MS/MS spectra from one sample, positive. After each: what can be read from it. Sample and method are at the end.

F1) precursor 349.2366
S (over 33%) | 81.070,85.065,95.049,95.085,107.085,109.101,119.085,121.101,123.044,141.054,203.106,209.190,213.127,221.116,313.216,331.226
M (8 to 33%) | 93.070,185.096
Likely formula C21H32O4 ([M+H]+, ion C21H33O4+). It comes off at 5.5 min.
Peaks:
  81.070 C6H9+
  85.065 C5H9O+
  93.070 C7H9+
  95.049 C6H7O+
  95.085 C7H11+
  107.085 C8H11+
  109.101 C8H13+
  119.085 C9H11+
  123.044 C7H7O2+
  141.054 C7H9O3+
  185.096 C13H13O+
  203.106 C13H15O2+
  209.190 C14H25O+
  221.116 C13H17O3+
  313.216 C21H29O2+ loss of 2 H2O
  331.226 C21H31O3+ loss of H2O

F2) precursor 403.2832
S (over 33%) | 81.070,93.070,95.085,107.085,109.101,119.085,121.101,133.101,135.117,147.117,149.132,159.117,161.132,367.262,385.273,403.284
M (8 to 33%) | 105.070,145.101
Tentatively terpestacin, CC1=CCC2(C)C(=O)C(O)=C(C(C)CO)C2CC=C(C)C(O)CCC(C)=CCC1 (C25H38O4, [M+H]+). It comes off at 5.5 min.
Peaks:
  81.070 C6H9+
  93.070 C7H9+
  95.085 C7H11+
  105.070 C8H9+
  107.085 C8H11+
  109.101 C8H13+
  119.085 C9H11+
  133.101 C10H13+
  135.117 C10H15+
  145.101 C11H13+
  147.117 C11H15+
  149.132 C11H17+
  159.117 C12H15+
  161.132 C12H17+
  367.262 C25H35O2+ loss of 2 H2O
  385.273 C25H37O3+ loss of H2O
  403.284 C25H39O4+ (precursor)
Chance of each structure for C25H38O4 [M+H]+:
  0.51 terpestacin, CC1=CCC2(C)C(=O)C(O)=C(C(C)CO)C2CC=C(C)C(O)CCC(C)=CCC1
  0.49 something else

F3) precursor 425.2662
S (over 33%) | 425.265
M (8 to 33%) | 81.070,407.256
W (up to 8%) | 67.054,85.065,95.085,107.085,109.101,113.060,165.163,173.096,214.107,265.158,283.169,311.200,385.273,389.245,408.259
Likely formula C25H38O4 ([M+Na]+, ion C25H38NaO4+). It comes off at 5.5 min.
Peaks:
  67.054 C5H7+
  81.070 C6H9+
  85.065 C5H9O+
  95.085 C7H11+
  107.085 C8H11+
  109.101 C8H13+
  113.060 C6H9O2+
  165.163 C12H21+
  173.096 C12H13O+
  283.169 C19H23O2+
  311.200 C21H27O2+
  385.273 C25H37O3+ loss of HNaO
  407.256 C25H36NaO3+ loss of H2O
  425.265 C25H38NaO4+ (precursor)
Chance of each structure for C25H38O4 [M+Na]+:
  0.21 Oxprenoate, CCCC1CC2=CC(=O)CCC2(C)C2CCC3(C)C(CCC3(O)CCC(=O)O)C12
  0.12 CC(C)=CC1CC(C)C2(CCC3(C)CC4C5C(=CCC32)COC5(O)CC4(C)O)O1
  0.09 Drophiobolin A, CC1=CC(=O)C2C(C=O)=CCC3C(C)(CCC3(O)C(C)CCCC(C)(C)O)CC12
  0.08 CC(C)=CC1CC(C)C2(CCC3(C)CC4C5C(=CCC32)C(O)OC5CC4(C)O)O1
  0.03 CC(C)=CC1CC(C)C2(CCC3(C)CC4C(C(=O)CC4(C)O)C(CO)=CCC32)O1 (in silico)
  0.47 something else

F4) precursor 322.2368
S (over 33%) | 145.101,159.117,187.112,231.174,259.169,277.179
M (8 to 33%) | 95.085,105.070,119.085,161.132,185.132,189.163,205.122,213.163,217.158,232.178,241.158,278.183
Tentative composition C19H32NO3+. It comes off at 5.6 min.
Peaks:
  95.085 C7H11+
  105.070 C8H9+
  119.085 C9H11+
  145.101 C11H13+
  159.117 C12H15+
  161.132 C12H17+
  189.163 C14H21+
  205.122 C13H17O2+
  213.163 C16H21+
  217.158 C15H21O+
  231.174 C16H23O+ loss of C3H9NO2
  241.158 C17H21O+ loss of C2H11NO2
  259.169 C17H23O2+ loss of C2H9NO
  277.179 C17H25O3+ loss of C2H7N

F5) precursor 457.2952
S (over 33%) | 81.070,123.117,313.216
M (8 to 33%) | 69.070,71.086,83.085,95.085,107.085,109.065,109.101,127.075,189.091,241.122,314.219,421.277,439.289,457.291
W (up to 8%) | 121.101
Tentative composition C28H41O5+. It comes off at 5.6 min.
Peaks:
  69.070 C5H9+
  71.086 C5H11+
  81.070 C6H9+
  83.085 C6H11+
  95.085 C7H11+
  107.085 C8H11+
  109.065 C7H9O+
  109.101 C8H13+
  123.117 C9H15+
  127.075 C7H11O2+
  189.091 C12H13O2+
  241.122 C16H17O2+
  313.216 C21H29O2+
  457.291 C28H41O5+ (precursor)

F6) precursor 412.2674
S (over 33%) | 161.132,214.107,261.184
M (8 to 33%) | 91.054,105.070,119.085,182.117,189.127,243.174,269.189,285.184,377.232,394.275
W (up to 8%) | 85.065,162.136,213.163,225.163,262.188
Tentative composition C22H38NO6+. A better scan would help confirm this. It comes off at 5.6 min.
Peaks:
  85.065 C5H9O+
  91.054 C7H7+
  105.070 C8H9+
  119.085 C9H11+
  161.132 C12H17+
  182.117 C10H16NO2+
  189.127 C13H17O+
  213.163 C16H21+
  214.107 C10H16NO4+
  225.163 C17H21+
  261.184 C17H25O2+
  269.189 C19H25O+
  285.184 C19H25O2+
  377.232 C22H33O5+ loss of H2O + NH3

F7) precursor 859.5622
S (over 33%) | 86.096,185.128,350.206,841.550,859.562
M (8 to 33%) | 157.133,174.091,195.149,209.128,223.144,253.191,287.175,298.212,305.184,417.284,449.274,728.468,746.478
Neutral losses: H2O to 841.550. Fragments with one fitting formula: 157.133 C8H17N2O+, 86.096 C5H12N+. Possible markers: 86.096 (leucine or isoleucine immonium). No confident formula. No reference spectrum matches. It comes off at 5.6 min.

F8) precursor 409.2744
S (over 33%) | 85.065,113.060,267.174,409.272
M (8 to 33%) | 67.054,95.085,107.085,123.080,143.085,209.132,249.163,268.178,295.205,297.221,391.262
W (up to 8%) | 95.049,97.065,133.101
Tentative composition C27H37O3+. It comes off at 5.6 min.
Peaks:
  67.054 C5H7+
  85.065 C5H9O+
  95.049 C6H7O+
  95.085 C7H11+
  97.065 C6H9O+
  107.085 C8H11+
  113.060 C6H9O2+
  123.080 C8H11O+
  133.101 C10H13+
  143.085 C11H11+
  209.132 C16H17+
  249.163 C19H21+
  267.174 C19H23O+
  295.205 C21H27O+
  297.221 C21H29O+
  391.262 C27H35O2+ loss of H2O
  409.272 C27H37O3+ (precursor)

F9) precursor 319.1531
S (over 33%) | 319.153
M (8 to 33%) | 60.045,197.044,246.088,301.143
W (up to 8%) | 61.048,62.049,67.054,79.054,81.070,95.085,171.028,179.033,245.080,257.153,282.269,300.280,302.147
Likely formula C18H22O5 ([M+H]+, ion C18H23O5+). It comes off at 5.6 min.
Peaks:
  67.054 C5H7+
  79.054 C6H7+
  81.070 C6H9+
  95.085 C7H11+
  171.028 C7H7O5+
  179.033 C9H7O4+
  197.044 C9H9O5+
  245.080 C14H13O4+ loss of C4H10O
  246.088 C14H14O4+•
  257.153 C17H21O2+ loss of CH2O3
  301.143 C18H21O4+ loss of H2O
  319.153 C18H23O5+ (precursor)

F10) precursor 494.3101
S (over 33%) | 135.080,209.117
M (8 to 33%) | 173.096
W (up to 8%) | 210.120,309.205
Likely CCCCOCCOCC(O)COc1ccc(C(C)(C)c2ccc(OCC(O)CO)cc2)cc1 (C27H40O7, [M+NH4]+). It comes off at 5.6 min.
Peaks:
  135.080 C9H11O+
  173.096 C12H13O+
  209.117 C12H17O3+
  309.205 C18H29O4+
Chance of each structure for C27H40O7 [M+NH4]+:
  0.78 CCCCOCCOCC(O)COc1ccc(C(C)(C)c2ccc(OCC(O)CO)cc2)cc1
  0.22 something else

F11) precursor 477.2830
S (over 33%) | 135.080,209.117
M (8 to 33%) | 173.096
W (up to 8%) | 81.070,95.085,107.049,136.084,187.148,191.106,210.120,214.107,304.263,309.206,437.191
Likely CCCCOCCOCC(O)COc1ccc(C(C)(C)c2ccc(OCC(O)CO)cc2)cc1 (C27H40O7, [M+H]+). It comes off at 5.7 min.
Peaks:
  135.080 C9H11O+
  173.096 C12H13O+
  209.117 C12H17O3+
Chance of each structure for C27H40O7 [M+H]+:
  0.73 CCCCOCCOCC(O)COc1ccc(C(C)(C)c2ccc(OCC(O)CO)cc2)cc1
  0.27 something else

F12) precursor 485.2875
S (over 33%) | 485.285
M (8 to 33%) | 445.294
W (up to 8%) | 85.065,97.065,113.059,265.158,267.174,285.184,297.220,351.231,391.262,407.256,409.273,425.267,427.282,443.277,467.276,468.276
Likely formula C27H42O6 ([M+Na]+, ion C27H42NaO6+). It comes off at 5.7 min.
Peaks:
  85.065 C5H9O+
  97.065 C6H9O+
  113.059 C6H9O2+
  265.158 C19H21O+
  267.174 C19H23O+
  285.184 C19H25O2+
  297.220 C21H29O+
  351.231 C24H31O2+
  391.262 C27H35O2+ loss of H7NaO4
  409.273 C27H37O3+ loss of H5NaO3
  425.267 C27H37O4+ loss of H5NaO2
  443.277 C25H40NaO5+ loss of C2H2O
  445.294 C27H41O5+ loss of HNaO
  467.276 C27H40NaO5+ loss of H2O
  485.285 C27H42NaO6+ (precursor)

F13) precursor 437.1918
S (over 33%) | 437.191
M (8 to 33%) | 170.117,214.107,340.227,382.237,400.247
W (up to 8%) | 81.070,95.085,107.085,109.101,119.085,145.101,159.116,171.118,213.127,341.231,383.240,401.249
Tentative composition C24H30NaO6+. This ion alone may not settle the call. It comes off at 5.7 min.

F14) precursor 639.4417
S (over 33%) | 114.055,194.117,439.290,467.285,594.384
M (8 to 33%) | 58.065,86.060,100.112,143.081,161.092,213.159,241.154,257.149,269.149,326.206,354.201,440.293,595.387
[M+NH4]+ of C32H55N5O7; a weak lead is Homodestcardin, CCC(C)C1NC(=O)C2C(C)CCN2C(=O)C(CC(C)C)OC(=O)CCNC(=O)C(C)N(C)C(=O)C(C(C)CC)N(C)C1=O or something close to it. It comes off at 5.7 min.
Peaks:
  58.065 C3H8N+
  86.060 C4H8NO+
  100.112 C6H14N+
  114.055 C5H8NO2+
  143.081 C6H11N2O2+
  161.092 C6H13N2O3+
  194.117 C11H16NO2+
  213.159 C11H21N2O2+
  241.154 C12H21N2O3+
  257.149 C12H21N2O4+
  269.149 C13H21N2O4+
  326.206 C16H28N3O4+
  354.201 C17H28N3O5+
  439.290 C22H39N4O5+
  467.285 C23H39N4O6+
  594.384 C30H52N5O7+ loss of C2H7N

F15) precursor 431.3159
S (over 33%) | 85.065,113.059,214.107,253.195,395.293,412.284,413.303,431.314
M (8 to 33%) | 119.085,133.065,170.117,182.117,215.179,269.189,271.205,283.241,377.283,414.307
Likely formula C27H42O4 ([M+H]+, ion C27H43O4+). It comes off at 5.7 min.
Peaks:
  85.065 C5H9O+
  113.059 C6H9O2+
  119.085 C9H11+
  133.065 C9H9O+
  215.179 C16H23+
  253.195 C19H25+
  269.189 C19H25O+
  271.205 C19H27O+
  283.241 C21H31+
  377.283 C27H37O+ loss of 3 H2O
  395.293 C27H39O2+ loss of 2 H2O
  413.303 C27H41O3+ loss of H2O
  431.314 C27H43O4+ (precursor)

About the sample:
Source: Alternaria
MS platform: Q Exactive
Time: 3 weeks
Extract: ethyl acetate
Method: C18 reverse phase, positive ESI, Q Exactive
Material: fungal culture extract
Project: Chemical and Genetic Fungal Diversity
MassIVE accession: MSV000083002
